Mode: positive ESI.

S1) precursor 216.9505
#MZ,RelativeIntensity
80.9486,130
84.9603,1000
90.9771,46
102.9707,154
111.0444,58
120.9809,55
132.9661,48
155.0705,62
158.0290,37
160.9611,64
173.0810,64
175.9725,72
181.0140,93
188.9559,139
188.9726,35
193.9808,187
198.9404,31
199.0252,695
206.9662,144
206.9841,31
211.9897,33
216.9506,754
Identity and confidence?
Reads as inorganic or metal-containing ion. Confidence 0.80. Elutes at 36 s.

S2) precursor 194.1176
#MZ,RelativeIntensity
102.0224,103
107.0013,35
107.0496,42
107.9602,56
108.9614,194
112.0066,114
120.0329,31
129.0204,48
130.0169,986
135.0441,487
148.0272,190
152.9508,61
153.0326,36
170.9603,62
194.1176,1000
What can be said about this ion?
Best ion formula, uncertain: C11H16NO2+. Much of the strong signal is not assigned to this ion. Elutes at 36 s.

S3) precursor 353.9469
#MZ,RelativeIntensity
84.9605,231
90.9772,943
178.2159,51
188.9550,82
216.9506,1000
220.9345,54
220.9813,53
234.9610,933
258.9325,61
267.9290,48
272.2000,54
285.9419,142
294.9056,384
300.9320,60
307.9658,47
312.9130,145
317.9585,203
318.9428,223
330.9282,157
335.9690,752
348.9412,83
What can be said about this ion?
Reads as inorganic or metal-containing ion. Confidence 0.65. Elutes at 37 s.

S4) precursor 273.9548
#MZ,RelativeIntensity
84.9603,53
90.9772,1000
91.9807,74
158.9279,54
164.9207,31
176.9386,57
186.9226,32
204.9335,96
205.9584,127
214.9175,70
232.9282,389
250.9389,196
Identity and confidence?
Reads as inorganic or metal-containing ion. Confidence 0.80. Elutes at 37 s.

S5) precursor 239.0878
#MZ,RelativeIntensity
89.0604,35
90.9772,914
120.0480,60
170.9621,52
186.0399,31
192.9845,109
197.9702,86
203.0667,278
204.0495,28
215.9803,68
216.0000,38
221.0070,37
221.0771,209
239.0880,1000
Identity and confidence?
Neutral losses: H2O to 221.0771, 2 H2O to 203.0667. No formula scored well. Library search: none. Elutes at 37 s.

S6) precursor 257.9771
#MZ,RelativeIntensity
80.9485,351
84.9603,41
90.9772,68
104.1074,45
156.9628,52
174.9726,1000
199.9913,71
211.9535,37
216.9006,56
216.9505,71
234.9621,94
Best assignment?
Reads as inorganic or metal-containing ion. Confidence 0.80. Elutes at 38 s.

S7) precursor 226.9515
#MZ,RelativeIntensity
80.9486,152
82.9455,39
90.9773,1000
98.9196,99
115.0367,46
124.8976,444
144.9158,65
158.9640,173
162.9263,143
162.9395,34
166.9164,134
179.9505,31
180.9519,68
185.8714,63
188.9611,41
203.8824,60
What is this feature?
Reads as inorganic or metal-containing ion. Confidence 0.65. Elutes at 39 s.

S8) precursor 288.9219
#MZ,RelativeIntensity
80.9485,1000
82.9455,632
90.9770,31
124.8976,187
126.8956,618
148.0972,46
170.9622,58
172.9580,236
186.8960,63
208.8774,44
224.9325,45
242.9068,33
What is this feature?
Reads as inorganic or metal-containing ion. Confidence 0.80. Elutes at 39 s.

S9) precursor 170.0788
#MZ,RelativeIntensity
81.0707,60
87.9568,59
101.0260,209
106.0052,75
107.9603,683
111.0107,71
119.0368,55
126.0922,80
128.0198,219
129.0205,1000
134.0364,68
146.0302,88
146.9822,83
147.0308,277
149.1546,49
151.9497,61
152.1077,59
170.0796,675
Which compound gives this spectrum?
No formula scored well. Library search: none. Elutes at 39 s.

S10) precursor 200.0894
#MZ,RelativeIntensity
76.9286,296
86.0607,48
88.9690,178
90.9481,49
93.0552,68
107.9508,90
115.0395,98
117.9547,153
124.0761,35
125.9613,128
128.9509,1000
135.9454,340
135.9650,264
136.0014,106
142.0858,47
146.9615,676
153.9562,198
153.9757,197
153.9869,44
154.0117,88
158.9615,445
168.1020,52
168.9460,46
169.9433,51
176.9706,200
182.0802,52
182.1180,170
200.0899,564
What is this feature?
Reads as inorganic or metal-containing ion. Confidence 0.80. Elutes at 39 s.

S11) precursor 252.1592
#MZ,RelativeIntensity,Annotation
91.0547,298,C7H7+
119.0493,45,C8H7O+
136.0618,46,
193.0859,665,C11H13O3+
252.1594,1000,C14H22NO3+ (precursor)
What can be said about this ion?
Ion C14H22NO3+, likely [M]+ of C14H22NO3; structure open. Confidence 0.89. Elutes at 40 s.
Ranked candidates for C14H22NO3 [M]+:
- 0.14 C[N+](C)(C)CCOC(=O)C(O)Cc1ccccc1 (in silico)
- 0.86 other

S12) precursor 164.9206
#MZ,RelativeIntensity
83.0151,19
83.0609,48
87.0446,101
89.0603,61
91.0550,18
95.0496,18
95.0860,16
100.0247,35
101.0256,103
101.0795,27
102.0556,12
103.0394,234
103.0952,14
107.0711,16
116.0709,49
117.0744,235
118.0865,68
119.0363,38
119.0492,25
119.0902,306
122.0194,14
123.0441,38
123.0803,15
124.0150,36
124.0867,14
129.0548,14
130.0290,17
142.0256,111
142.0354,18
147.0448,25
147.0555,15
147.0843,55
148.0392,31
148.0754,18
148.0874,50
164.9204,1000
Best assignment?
No formula scored well. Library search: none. Elutes at 41 s.

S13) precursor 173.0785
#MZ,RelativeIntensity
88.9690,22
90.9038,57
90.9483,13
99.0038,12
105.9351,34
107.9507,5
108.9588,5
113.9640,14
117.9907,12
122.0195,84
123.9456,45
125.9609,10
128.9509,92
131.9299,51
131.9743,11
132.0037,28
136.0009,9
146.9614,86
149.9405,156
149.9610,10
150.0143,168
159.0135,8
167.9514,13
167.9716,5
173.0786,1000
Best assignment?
Best ion formula, uncertain: C6H14NaO4+. The call may need more than this one scan. Elutes at 42 s.

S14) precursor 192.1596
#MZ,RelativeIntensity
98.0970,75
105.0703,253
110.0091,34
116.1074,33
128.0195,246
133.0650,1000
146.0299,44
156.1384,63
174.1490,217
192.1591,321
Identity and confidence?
Best ion formula, uncertain: C9H22NO3+. The call may need more than this one scan. Elutes at 43 s.

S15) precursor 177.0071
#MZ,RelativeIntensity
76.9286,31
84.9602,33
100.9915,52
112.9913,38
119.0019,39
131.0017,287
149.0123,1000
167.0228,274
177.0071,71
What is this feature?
Reads as metal adduct ion. Confidence 0.97. Elutes at 43 s.

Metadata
Acquired on: Q Exactive
Run type: blank
Title: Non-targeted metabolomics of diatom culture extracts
Tags: Diatom, Exometabolome, Environmental Metabolomics
Repository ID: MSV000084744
